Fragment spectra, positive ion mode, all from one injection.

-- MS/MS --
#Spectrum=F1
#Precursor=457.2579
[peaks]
59.0620 = 336;
60.0691 = 33;
88.1147 = 158;
89.1108 = 35;
98.1012 = 45;
119.0860 = 255 (C9H11+);
133.0998 = 266;
135.0803 = 152 (C9H11O+);
156.1366 = 252;
157.1365 = 40;
161.1317 = 1000 (C12H17+);
175.1165 = 28;
177.1267 = 88 (C12H17O+);
180.9756 = 29;
181.0952 = 29;
264.1270 = 52;
281.1378 = 90 (C15H21O5+);
323.1915 = 58;
337.2026 = 731 (C19H29O5+);
338.2132 = 98;
355.2162 = 40;
396.8627 = 32;
396.9091 = 43;
397.1574 = 43;
397.2289 = 238;
398.2065 = 75;
440.2350 = 34;
440.2563 = 84;
440.2798 = 106
Annotation: Tentative composition C27H37O6+. Another ion of the same compound would help confirm this. (p = 0.82). Eluted at 64 s.

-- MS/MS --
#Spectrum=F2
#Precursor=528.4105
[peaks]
85.1017 = 6;
88.1125 = 34;
89.0615 = 19;
119.0836 = 7;
119.0933 = 6;
133.0860 = 55 (C6H13O3+);
141.1671 = 6;
177.1107 = 26;
216.1203 = 5;
221.1382 = 10 (C10H21O5+);
229.1443 = 15 (C12H21O4+);
229.2073 = 9;
229.2238 = 7;
230.2478 = 10 (C14H32NO+);
265.1521 = 6;
273.2430 = 9 (C16H33O3+);
327.1963 = 9;
339.2875 = 35;
352.1519 = 7;
356.2971 = 15;
371.2269 = 134 (C16H35O9+);
371.2550 = 5;
385.2619 = 7;
387.2675 = 21;
415.2237 = 12;
423.3364 = 9;
467.3557 = 11 (C24H51O8+ loss of C2H7NO);
510.3234 = 8;
511.2903 = 6;
511.3107 = 6;
511.3850 = 183 (C26H55O9+ loss of NH3);
511.4479 = 6;
526.6263 = 8;
528.4073 = 1000 (C26H58NO9+ (precursor))
Annotation: [M+NH4]+ of C26H54O9; a weak lead is CCCCCCCCCCOCCOCCOCCOCCOCCOCCOCCOCCO or something close to it. Likely class: Organooxygen compounds. (p = 0.53). Eluted at 65 s.
Ranked candidates for C26H54O9 [M+NH4]+: CCCCCCCCCCOCCOCCOCCOCCOCCOCCOCCOCCO 0.53; CC(C)CCCCCCCOCCOCCOCCOCCOCCOCCOCCOCCO 0.04; CCCCCC(CCC)COCCOCCOCCOCCOCCOCCOCCOCCO 0.04; something else 0.39

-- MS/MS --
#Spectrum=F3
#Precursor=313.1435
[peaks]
65.0414 = 15;
91.0551 = 793 (C7H7+);
121.0293 = 23;
149.0229 = 1000 (C8H5O3+);
205.0855 = 309 (C12H13O3+);
239.0689 = 46;
313.1432 = 424 (C19H21O4+ (precursor))
Annotation: Likely Benzyl butyl phthalate, CCCCOC(=O)c1ccccc1C(=O)OCc1ccccc1 or a close isomer (C19H20O4, [M+H]+). Likely class: Benzene and substituted derivatives. (p = 0.72). Eluted at 67 s.
Ranked candidates for C19H20O4 [M+H]+: Benzyl butyl phthalate, CCCCOC(=O)c1ccccc1C(=O)OCc1ccccc1 0.72; something else 0.28

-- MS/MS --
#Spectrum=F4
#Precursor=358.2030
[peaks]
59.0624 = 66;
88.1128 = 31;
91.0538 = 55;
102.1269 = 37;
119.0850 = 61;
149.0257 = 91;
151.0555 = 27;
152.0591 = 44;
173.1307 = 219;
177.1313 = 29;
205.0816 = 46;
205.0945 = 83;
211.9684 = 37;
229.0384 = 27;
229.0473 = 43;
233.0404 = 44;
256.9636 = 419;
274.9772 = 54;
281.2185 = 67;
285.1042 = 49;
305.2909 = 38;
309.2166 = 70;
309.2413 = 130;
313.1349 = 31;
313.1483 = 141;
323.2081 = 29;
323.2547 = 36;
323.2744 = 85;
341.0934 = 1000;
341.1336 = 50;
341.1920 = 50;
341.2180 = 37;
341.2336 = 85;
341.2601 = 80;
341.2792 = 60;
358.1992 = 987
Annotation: Fragments with one fitting formula: 119.0850 C9H11+, 91.0538 C7H7+. No formula scored well. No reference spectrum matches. Eluted at 67 s.

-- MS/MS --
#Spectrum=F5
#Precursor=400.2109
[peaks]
83.0493 = 47 (C5H7O+);
83.0849 = 23;
85.0276 = 85 (C4H5O2+);
88.1127 = 615;
105.0678 = 37;
119.0855 = 139 (C9H11+);
120.0882 = 24;
133.0644 = 743 (C9H9O+);
135.0777 = 36;
144.0970 = 45;
145.1035 = 39;
151.0786 = 23;
157.0997 = 92;
159.1177 = 222 (C12H15+);
169.0992 = 71;
187.1107 = 477;
199.0763 = 76 (C13H11O2+);
200.0768 = 36;
233.1170 = 1000 (C14H17O3+);
237.1676 = 31;
239.1420 = 19;
249.1127 = 106 (C14H17O4+);
264.2711 = 26;
299.1667 = 70;
300.1625 = 105;
318.1072 = 26;
333.2404 = 30;
337.1797 = 187 (C22H25O3+ loss of CH5NO2);
339.9759 = 29;
341.2545 = 84;
347.2806 = 19;
365.3047 = 66;
382.2941 = 54;
383.1832 = 302 (C23H27O5+ loss of NH3);
383.2766 = 71;
400.2115 = 532 (C23H30NO5+ (precursor))
Annotation: Tentative composition C23H30NO5+. (p = 0.72). Eluted at 68 s.

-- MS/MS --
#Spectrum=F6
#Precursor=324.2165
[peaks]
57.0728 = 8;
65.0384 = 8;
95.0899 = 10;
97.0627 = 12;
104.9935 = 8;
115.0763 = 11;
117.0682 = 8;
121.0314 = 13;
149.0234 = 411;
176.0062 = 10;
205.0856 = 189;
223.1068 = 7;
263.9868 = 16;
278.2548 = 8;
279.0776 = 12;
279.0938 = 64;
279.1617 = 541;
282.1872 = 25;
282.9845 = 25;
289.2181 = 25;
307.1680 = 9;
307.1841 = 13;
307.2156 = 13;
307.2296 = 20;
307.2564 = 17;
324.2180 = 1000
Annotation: Tentative composition C18H30NO4+. A better scan would help confirm this. Eluted at 69 s.

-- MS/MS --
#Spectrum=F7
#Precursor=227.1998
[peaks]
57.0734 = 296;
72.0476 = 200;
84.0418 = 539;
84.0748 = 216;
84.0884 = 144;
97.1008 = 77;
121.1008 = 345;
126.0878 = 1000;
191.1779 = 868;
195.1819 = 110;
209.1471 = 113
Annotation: Ion formula C14H27O2+; adduct and structure open. Possibly formed in the source. Eluted at 71 s.

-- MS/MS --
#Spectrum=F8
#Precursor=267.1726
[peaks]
57.0715 = 29;
71.0549 = 12;
80.9735 = 100 (H2O3P+);
83.0497 = 13;
98.9842 = 1000 (H4O4P+);
102.0602 = 18;
107.0781 = 18;
107.0905 = 11;
123.0196 = 12;
127.0796 = 16;
133.0620 = 66;
151.0264 = 25;
155.0467 = 352 (C4H12O4P+);
164.9518 = 131;
165.1667 = 13;
184.1445 = 14;
208.1858 = 10;
211.1106 = 274 (C8H20O4P+ loss of C4H8);
211.1573 = 10;
225.1349 = 21;
231.0940 = 16;
237.1341 = 16;
249.2030 = 16;
249.2281 = 36;
267.1724 = 812 (C12H28O4P+ (precursor))
Annotation: [M+H]+ of C12H27O4P; best candidate, uncertain: Tributyl phosphate, CCCCOP(=O)(OCCCC)OCCCC. Likely class: Organic phosphoric acids and derivatives. A better scan would help confirm this. (p = 0.66). Eluted at 71 s.
Ranked candidates for C12H27O4P [M+H]+: Tributyl phosphate, CCCCOP(=O)(OCCCC)OCCCC 0.66; Triisobutyl phosphate, CC(C)COP(=O)(OCC(C)C)OCC(C)C 0.05; something else 0.29

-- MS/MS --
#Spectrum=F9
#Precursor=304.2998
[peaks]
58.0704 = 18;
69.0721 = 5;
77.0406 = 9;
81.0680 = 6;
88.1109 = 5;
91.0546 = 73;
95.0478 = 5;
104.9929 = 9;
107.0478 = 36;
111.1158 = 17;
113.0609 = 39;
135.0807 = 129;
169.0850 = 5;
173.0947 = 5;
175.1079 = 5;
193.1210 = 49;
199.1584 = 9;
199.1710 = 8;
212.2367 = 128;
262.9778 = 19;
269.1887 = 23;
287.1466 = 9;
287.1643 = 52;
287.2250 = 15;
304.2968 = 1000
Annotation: Fragments with one fitting formula: 91.0546 C7H7+. No formula scored well. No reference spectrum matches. Eluted at 71 s.

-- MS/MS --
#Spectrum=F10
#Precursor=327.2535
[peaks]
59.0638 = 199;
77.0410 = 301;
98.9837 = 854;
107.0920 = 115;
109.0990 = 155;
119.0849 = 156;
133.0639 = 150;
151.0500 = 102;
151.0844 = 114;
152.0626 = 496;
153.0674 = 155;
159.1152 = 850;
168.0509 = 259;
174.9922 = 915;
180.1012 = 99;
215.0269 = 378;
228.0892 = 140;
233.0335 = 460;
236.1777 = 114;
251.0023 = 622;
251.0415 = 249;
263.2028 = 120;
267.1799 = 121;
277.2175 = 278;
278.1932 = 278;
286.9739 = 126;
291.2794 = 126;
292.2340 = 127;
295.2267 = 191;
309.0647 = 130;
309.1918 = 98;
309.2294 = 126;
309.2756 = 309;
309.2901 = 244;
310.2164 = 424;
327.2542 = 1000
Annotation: Precursor loses CH4O to 295.2267. Fragments with one fitting formula: 119.0849 C9H11+. No formula scored well. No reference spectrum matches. Eluted at 71 s.

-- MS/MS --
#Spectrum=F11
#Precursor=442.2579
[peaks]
85.0296 = 100;
88.1133 = 39;
107.0884 = 30;
119.0853 = 131 (C9H11+);
129.0542 = 21;
133.0642 = 54 (C9H9O+);
135.0796 = 60 (C9H11O+);
145.0501 = 42 (C6H9O4+);
157.1054 = 26;
173.0930 = 20;
199.1090 = 19;
207.1005 = 50 (C12H15O3+);
217.1255 = 20;
233.1138 = 22;
263.1276 = 314 (C15H19O4+);
397.2005 = 1000 (C24H29O5+ loss of C2H7N);
425.3111 = 33;
425.3421 = 30;
442.2566 = 578 (C26H36NO5+ (precursor))
Annotation: Tentative composition C26H36NO5+. Another ion of the same compound would help confirm this. (p = 0.59). Eluted at 73 s.

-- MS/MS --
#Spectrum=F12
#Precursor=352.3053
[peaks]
57.0753 = 32;
59.0621 = 15;
71.0846 = 18;
74.0968 = 365;
88.1137 = 16;
89.0587 = 80;
102.1263 = 29;
107.0670 = 13;
133.0831 = 167;
149.0914 = 16;
151.0876 = 11;
177.1069 = 69;
185.1582 = 35;
195.1241 = 267;
199.1492 = 18;
201.1489 = 37;
273.2503 = 29;
279.0977 = 15;
320.2206 = 19;
335.2214 = 76;
335.2798 = 1000 (C18H39O5+ loss of NH3);
352.3106 = 374
Annotation: Tentative composition C18H42NO5+. This spectrum alone may not be enough to confirm it. (p = 0.61). Eluted at 73 s.

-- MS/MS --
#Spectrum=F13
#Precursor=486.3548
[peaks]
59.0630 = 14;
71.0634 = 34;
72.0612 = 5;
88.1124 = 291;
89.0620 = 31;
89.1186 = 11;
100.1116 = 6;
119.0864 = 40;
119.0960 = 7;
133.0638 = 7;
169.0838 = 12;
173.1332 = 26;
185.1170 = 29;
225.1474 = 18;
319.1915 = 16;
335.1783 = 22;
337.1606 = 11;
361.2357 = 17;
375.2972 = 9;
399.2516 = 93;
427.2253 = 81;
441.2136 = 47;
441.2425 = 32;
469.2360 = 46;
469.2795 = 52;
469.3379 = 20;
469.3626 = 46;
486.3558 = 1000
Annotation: Fragments with one fitting formula: 173.1332 C13H17+, 119.0864 C9H11+, 88.1124 C5H14N+. Candidate ion formulas, none certain: C30H48NO4+, score 0.09. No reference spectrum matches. Eluted at 74 s.

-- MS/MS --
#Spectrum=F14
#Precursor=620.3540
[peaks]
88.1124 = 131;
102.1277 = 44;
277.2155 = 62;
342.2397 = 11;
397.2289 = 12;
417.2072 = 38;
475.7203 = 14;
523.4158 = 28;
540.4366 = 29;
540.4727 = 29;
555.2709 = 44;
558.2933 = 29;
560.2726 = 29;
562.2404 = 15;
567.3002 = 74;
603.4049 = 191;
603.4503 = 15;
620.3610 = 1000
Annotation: Fragments with one fitting formula: 102.1277 C6H16N+, 88.1124 C5H14N+. No formula scored well. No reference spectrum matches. Eluted at 75 s.

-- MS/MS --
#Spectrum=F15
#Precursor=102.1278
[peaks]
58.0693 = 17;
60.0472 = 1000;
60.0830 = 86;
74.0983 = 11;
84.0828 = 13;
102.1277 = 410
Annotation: Tentative composition C6H16N+. Eluted at 76 s.

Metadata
Organism or sample type: Mus musculus
Study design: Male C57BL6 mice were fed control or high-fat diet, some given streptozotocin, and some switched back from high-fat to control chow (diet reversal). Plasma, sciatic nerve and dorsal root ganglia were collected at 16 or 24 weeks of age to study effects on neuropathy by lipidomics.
Sample metadata: treatment: high-fat diet plus streptozotocin, diet reversed to control; strain: C57BL/6; material: sciatic nerve; time: 24 weeks of age
Data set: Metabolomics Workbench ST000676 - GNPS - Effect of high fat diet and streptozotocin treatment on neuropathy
